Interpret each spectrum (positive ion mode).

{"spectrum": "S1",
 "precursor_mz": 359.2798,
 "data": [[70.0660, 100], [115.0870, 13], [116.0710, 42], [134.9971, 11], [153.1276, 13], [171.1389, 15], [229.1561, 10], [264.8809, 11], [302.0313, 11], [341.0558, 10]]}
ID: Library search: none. No confident formula. Low-mass fragments fit 171.1389 C10H19O2+, 153.1276 C10H17O+, 116.0710 C5H10NO2+, 115.0870 C5H11N2O+. Elutes at 591 s.

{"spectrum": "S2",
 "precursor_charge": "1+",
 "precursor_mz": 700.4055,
 "data": [[70.0660, 100, "C4H8N+"], [72.0817, 18, "C4H10N+"], [115.0871, 18, "C5H11N2O+"], [183.1499, 26, "C10H19N2O+"], [198.1246, 14, "C9H16N3O2+"], [211.1444, 28, "C11H19N2O2+"], [226.1193, 64, "C10H16N3O3+"], [276.1347, 20, "C14H18N3O3+"], [391.1982, 62, "C19H27N4O5+"], [700.4021, 16, "C35H54N7O8+ precursor"]]}
ID: Likely formula C35H53N7O8 ([M+H]+, ion C35H54N7O8+). (p = 0.81). Elutes at 591 s.

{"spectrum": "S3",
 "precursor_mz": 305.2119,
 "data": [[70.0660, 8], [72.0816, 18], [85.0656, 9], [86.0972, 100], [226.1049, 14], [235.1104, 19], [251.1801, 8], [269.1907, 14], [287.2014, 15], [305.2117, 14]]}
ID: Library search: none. No confident formula. Mass differences fit H2O to 287.2014, 2 H2O to 269.1907. Low-mass fragments fit 86.0972 C5H12N+, 85.0656 C5H9O+. Commonly read as 86.0972 (leucine or isoleucine immonium), though other structures fit. Elutes at 591 s.

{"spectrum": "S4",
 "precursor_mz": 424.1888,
 "data": [[70.0661, 14, "C4H8N+"], [72.0816, 2], [86.0971, 7, "C5H12N+"], [116.0712, 9, "C5H10NO2+"], [138.0530, 10, "C5H9NNaO2+"], [214.0513, 29], [311.1042, 80, "C12H20N2NaO4S+"], [424.1886, 100, "C18H31N3NaO5S+ precursor"]]}
ID: Likely formula C18H31N3O5S ([M+Na]+, ion C18H31N3NaO5S+). (p = 0.89). Elutes at 591 s.

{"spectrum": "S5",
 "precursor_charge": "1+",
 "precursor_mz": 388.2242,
 "data": [[70.0660, 100, "C4H8N+"], [86.0972, 9, "C5H12N+"], [116.0712, 9, "C5H10NO2+"], [120.0814, 32, "C8H10N+"], [132.0813, 42, "C9H10N+"], [201.1393, 37, "C13H17N2+"], [229.1342, 18, "C14H17N2O+"], [257.1288, 14, "C15H17N2O2+"], [291.1707, 20, "C16H23N2O3+ (loss of C5H7NO)"], [388.2240, 15, "C21H30N3O4+ precursor"]]}
ID: Ion formula probably C21H30N3O4+. Likely class: Carboxylic acids and derivatives. (p = 0.77). Elutes at 592 s.

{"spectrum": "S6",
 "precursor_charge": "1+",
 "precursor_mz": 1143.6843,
 "data": [[169.1339, 35, "C9H17N2O+"], [197.1293, 38, "C10H17N2O2+"], [198.9730, 4, "C3H3O10+"], [217.1341, 16, "C13H17N2O+"], [245.1288, 17, "C14H17N2O2+"], [279.1714, 5, "C15H23N2O3+"], [376.2242, 26, "C20H30N3O4+"], [473.2770, 93], [572.3456, 100], [1114.4540, 5]]}
ID: Composition C60H91N10O12+; not identified further. Likely class: Polypeptides. (p = 0.95). Elutes at 594 s.

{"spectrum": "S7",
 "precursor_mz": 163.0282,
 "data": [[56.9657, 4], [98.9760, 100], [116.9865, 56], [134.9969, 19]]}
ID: Likely inorganic or metal-containing ion. (p = 0.80). Elutes at 595 s.

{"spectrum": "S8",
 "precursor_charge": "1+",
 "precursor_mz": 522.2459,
 "data": [[70.0660, 72, "C4H8N+"], [112.0763, 100, "C6H10NO+"], [116.0713, 36, "C5H10NO2+"], [120.0813, 24, "C8H10N+"], [217.1342, 33, "C13H17N2O+"], [232.1185, 34, "C10H18NO5+"], [245.1291, 25, "C14H17N2O2+"], [259.1450, 26, "C15H19N2O2+"], [360.1930, 27, "C19H26N3O4+"], [486.2269, 26, "C25H32N3O7+ (loss of 2 H2O)"]]}
ID: Likely formula C25H35N3O9 ([M+H]+, ion C25H36N3O9+). (p = 0.86). Elutes at 595 s.
Chance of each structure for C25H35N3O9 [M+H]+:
  0.22 O=C(CN1CCCC1C(=O)NC(Cc1ccccc1)C(=O)N1CCCC1C(=O)O)C(O)C(O)C(O)CO (in silico)
  0.78 none of these

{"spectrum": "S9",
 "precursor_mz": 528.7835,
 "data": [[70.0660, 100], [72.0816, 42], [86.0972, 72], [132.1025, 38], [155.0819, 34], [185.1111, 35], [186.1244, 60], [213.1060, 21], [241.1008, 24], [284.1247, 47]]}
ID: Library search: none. No confident formula. Low-mass fragments fit 155.0819 C7H11N2O2+, 132.1025 C6H14NO2+, 86.0972 C5H12N+. Commonly read as 86.0972 (leucine or isoleucine immonium), though other structures fit. Elutes at 596 s.

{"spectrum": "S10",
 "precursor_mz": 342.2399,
 "data": [[70.0659, 39, "C4H8N+"], [72.0816, 21, "C4H10N+"], [84.0816, 24, "C5H10N+"], [86.0972, 33, "C5H12N+"], [140.1437, 70, "C9H18N+"], [183.1502, 20, "C10H19N2O+"], [197.1656, 26, "C11H21N2O+"], [225.1601, 22, "C12H21N2O2+"], [229.1553, 100, "C11H21N2O3+"], [342.2396, 17, "C17H32N3O4+ precursor"]]}
ID: Likely formula C17H31N3O4 ([M+H]+, ion C17H32N3O4+). (p = 0.83). Elutes at 596 s.

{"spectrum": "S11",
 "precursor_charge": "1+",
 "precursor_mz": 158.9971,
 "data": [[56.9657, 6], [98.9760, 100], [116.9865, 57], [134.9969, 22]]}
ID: Likely inorganic or metal-containing ion. (p = 0.80). Elutes at 597 s.

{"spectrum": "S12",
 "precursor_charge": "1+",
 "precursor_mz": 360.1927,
 "data": [[70.0660, 100, "C4H8N+"], [91.0550, 3], [98.0606, 2], [116.0712, 11, "C5H10NO2+"], [120.0814, 8, "C8H10N+"], [126.0555, 6, "C6H8NO2+"], [217.1343, 21, "C13H17N2O+"], [245.1283, 9], [263.1398, 45, "C14H19N2O3+ (loss of C5H7NO)"], [360.1927, 26, "C19H26N3O4+ precursor"]]}
ID: [M+H]+ of C19H25N3O4; a weak lead is Pro-Pro-Phe, O=C(O)C(Cc1ccccc1)NC(=O)C1CCCN1C(=O)C1CCCN1 or something close to it. (p = 0.52). Elutes at 598 s.
Chance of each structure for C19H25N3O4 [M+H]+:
  0.35 Pro-Pro-Phe, O=C(O)C(Cc1ccccc1)NC(=O)C1CCCN1C(=O)C1CCCN1
  0.04 Pro-Phe-Pro, O=C(NC(Cc1ccccc1)C(=O)N1CCCC1C(=O)O)C1CCCN1
  0.61 none of these

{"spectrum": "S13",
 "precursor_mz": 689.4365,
 "data": [[70.0660, 94, "C4H8N+"], [110.0719, 37, "C5H8N3+"], [178.1342, 20, "C10H16N3+"], [183.1499, 27, "C10H19N2O+"], [223.1566, 36, "C11H19N4O+"], [226.1190, 20, "C10H16N3O3+"], [229.1553, 100, "C11H21N2O3+"], [251.1505, 30], [358.1729, 20, "C14H24N5O6+"], [689.4356, 28, "C34H57N8O7+ precursor"]]}
ID: Likely formula C34H56N8O7 ([M+H]+, ion C34H57N8O7+). (p = 0.89). Elutes at 598 s.

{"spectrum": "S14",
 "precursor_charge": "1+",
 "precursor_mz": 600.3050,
 "data": [[70.0660, 33, "C4H8N+"], [84.0815, 22, "C5H10N+"], [132.0812, 66, "C9H10N+"], [201.1392, 100, "C13H17N2+"], [209.1292, 22, "C11H17N2O2+"], [229.1341, 58, "C14H17N2O+"], [257.1291, 78, "C15H17N2O2+"], [263.1398, 34, "C14H19N2O3+"], [356.1822, 20, "C16H26N3O6+"], [600.3042, 20, "C30H42N5O8+ precursor"]]}
ID: Likely formula C30H41N5O8 ([M+H]+, ion C30H42N5O8+). (p = 0.76). Elutes at 599 s.

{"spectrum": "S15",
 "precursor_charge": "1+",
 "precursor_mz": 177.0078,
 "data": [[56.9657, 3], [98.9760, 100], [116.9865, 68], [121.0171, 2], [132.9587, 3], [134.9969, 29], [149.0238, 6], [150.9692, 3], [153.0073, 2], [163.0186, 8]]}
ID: Probably not a sample metabolite as such: calcium adduct ion, CaC4H9O5+. (p = 0.91). Elutes at 599 s.

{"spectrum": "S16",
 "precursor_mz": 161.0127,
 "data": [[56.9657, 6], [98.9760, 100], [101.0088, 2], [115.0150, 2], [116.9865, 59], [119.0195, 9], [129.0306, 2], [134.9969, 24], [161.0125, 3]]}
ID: Probably not a sample metabolite as such: magnesium adduct ion, MgC4H9O3S+. (p = 0.77). Elutes at 600 s.

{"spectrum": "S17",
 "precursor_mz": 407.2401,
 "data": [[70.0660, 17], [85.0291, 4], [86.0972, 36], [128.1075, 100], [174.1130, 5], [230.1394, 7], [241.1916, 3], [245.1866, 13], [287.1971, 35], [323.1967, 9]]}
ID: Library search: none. Candidate ion formulas, none certain: C18H35N2O8+, score 0.47. Mass differences fit C6H10O5 to 245.1866. Low-mass fragments fit 174.1130 C8H16NO3+, 128.1075 C7H14NO+, 86.0972 C5H12N+. Commonly read as 86.0972 (leucine or isoleucine immonium), though other structures fit. Elutes at 600 s.

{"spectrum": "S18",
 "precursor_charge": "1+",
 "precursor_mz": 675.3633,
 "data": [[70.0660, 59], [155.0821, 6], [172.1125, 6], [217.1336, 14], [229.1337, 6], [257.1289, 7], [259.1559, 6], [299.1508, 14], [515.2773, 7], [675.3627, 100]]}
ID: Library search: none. No confident formula. Low-mass fragments fit 172.1125 C12H14N+, 155.0821 C7H11N2O2+. Elutes at 601 s.

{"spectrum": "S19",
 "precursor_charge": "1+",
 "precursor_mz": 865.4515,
 "data": [[70.0660, 100, "C4H8N+"], [86.0972, 18, "C5H12N+"], [181.0973, 7, "C9H13N2O2+"], [268.1660, 8, "C13H22N3O3+"], [278.1507, 44, "C14H20N3O3+"], [296.1598, 7], [391.2345, 9], [544.2809, 28], [599.3196, 28], [698.3881, 10]]}
ID: Ion formula probably C40H65N8O11S+. (p = 0.77). Elutes at 601 s.

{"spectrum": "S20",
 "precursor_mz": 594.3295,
 "data": [[70.0660, 49, "C4H8N+"], [72.0816, 12, "C4H10N+"], [136.0760, 7, "C8H10NO+"], [183.1496, 9, "C10H19N2O+"], [197.1289, 7, "C10H17N2O2+"], [217.1341, 7, "C13H17N2O+"], [317.1454, 7, "C10H22N4NaO6+"], [334.1744, 22], [481.2436, 53, "C24H34N4NaO5+"], [594.3277, 100, "C30H45N5NaO6+ precursor"]]}
ID: Ion formula probably C30H45N5NaO6+. (p = 0.56). Elutes at 602 s.

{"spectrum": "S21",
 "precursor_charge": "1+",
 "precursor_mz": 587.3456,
 "data": [[70.0660, 91, "C4H8N+"], [72.0817, 10, "C4H10N+"], [86.0971, 11, "C5H12N+"], [136.0764, 6, "C8H10NO+"], [184.1339, 63, "C10H18NO2+"], [212.1288, 100, "C11H18NO3+"], [224.2428, 5], [309.1823, 5, "C16H25N2O4+"], [414.7620, 6], [486.0069, 6]]}
ID: Likely formula C31H46N4O7 ([M+H]+, ion C31H47N4O7+). (p = 0.77). Elutes at 603 s.

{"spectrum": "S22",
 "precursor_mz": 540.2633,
 "data": [[70.0660, 100, "C4H8N+"], [86.0973, 41, "C5H12N+"], [93.0705, 11, "C7H9+"], [131.0859, 21, "C10H11+"], [183.1499, 20], [211.1443, 10], [215.1395, 21], [365.2135, 18, "C24H29O3+"], [427.2548, 21, "C26H37NO2S+•"], [504.2418, 9]]}
ID: Ion formula probably C27H42NO8S+. This ion alone may not settle the call. (p = 0.54). Elutes at 603 s.

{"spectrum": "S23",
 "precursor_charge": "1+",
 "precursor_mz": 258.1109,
 "data": [[81.0707, 4, "C6H9+"], [86.0972, 5, "C5H12N+"], [90.0597, 3], [126.0919, 13, "C7H12NO+"], [144.1016, 5, "C7H14NO2+"], [148.9271, 3], [188.0697, 5, "C9H11NNaO2+ (loss of C4H6O)"], [258.1107, 100, "C13H17NNaO3+ precursor"]]}
ID: [M+Na]+ of C13H17NO3; probably Phe-C4:0, CCCC(=O)NC(Cc1ccccc1)C(=O)O or a near isomer. This ion alone may not settle the call. (p = 0.76). Elutes at 603 s.

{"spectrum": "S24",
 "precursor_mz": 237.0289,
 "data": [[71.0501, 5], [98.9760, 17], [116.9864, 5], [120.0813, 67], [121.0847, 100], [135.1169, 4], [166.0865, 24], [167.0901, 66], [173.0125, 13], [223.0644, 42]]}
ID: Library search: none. No confident formula. Mass differences fit CH2O2 + H2O to 173.0125. Elutes at 603 s.

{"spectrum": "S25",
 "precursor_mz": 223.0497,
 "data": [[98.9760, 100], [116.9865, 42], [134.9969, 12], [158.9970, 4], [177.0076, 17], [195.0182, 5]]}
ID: Probably not a sample metabolite as such: calcium adduct ion, CaC6H15O6+. (p = 0.97). Elutes at 604 s.

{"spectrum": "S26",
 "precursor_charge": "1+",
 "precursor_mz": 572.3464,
 "data": [[70.0660, 100, "C4H8N+"], [72.0816, 12, "C4H10N+"], [120.0814, 16, "C8H10N+"], [126.0555, 10, "C6H8NO2+"], [169.1340, 23, "C9H17N2O+"], [197.1290, 19, "C10H17N2O2+"], [217.1341, 20, "C13H17N2O+"], [245.1289, 14, "C14H17N2O2+"], [376.2240, 12, "C20H30N3O4+"], [473.2771, 30, "C25H37N4O5+ (loss of C5H9NO)"]]}
ID: [M+H]+ of C30H45N5O6; a weak lead is CC(C)CC(NC(=O)C(Cc1ccccc1)NC(=O)C1CCCN1C(=O)C1CCCN1C(=O)C(N)C(C)C)C(=O)O or something close to it. (p = 0.52). Elutes at 604 s.
Chance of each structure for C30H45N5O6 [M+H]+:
  0.52 CC(C)CC(NC(=O)C(Cc1ccccc1)NC(=O)C1CCCN1C(=O)C1CCCN1C(=O)C(N)C(C)C)C(=O)O
  0.48 none of these

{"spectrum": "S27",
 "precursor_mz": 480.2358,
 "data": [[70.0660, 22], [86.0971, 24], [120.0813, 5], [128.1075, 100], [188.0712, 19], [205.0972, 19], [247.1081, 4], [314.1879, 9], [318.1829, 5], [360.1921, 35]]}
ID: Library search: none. No confident formula. Low-mass fragments fit 128.1075 C7H14NO+, 120.0813 C8H10N+, 86.0971 C5H12N+. Commonly read as 86.0971 (leucine or isoleucine immonium), though other structures fit. Elutes at 604 s.

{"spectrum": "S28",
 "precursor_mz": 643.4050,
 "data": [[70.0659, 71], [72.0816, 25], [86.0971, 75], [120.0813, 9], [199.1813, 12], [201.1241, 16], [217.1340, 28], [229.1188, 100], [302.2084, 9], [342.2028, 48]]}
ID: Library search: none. No confident formula. Low-mass fragments fit 120.0813 C8H10N+, 86.0971 C5H12N+. Commonly read as 86.0971 (leucine or isoleucine immonium), though other structures fit. Elutes at 606 s.

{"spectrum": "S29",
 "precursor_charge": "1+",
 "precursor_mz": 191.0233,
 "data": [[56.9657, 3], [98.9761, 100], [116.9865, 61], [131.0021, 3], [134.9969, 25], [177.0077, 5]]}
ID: Probably not a sample metabolite as such: calcium adduct ion, CaC5H11O5+. (p = 0.88). Elutes at 608 s.

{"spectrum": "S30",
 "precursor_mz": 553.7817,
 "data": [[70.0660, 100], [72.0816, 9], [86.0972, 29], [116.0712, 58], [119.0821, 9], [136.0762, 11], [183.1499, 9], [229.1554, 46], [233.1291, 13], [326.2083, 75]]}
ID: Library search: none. No confident formula. Low-mass fragments fit 136.0762 C8H10NO+, 119.0821 C4H11N2O2+, 116.0712 C5H10NO2+, 86.0972 C5H12N+. Commonly read as 86.0972 (leucine or isoleucine immonium), though other structures fit. Elutes at 608 s.

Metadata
Source: Bacillus amyloliquefaciens
MS platform: Q Exactive
Preparation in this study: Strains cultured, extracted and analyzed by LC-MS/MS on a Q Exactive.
Strain: GZYCT-4
Data set: Tiny Earth JGI strains Batch 1
Accession: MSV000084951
